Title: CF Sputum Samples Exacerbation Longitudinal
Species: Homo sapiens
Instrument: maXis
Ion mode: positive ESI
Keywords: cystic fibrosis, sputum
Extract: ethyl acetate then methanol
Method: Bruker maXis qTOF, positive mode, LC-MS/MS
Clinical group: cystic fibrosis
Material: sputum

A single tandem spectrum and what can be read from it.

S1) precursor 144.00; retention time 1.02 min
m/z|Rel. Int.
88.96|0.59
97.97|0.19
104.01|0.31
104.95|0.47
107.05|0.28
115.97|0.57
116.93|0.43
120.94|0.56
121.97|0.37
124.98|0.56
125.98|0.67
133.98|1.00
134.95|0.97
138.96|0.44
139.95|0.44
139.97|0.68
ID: Reads as inorganic or metal-containing ion. This scan alone may not settle the call.
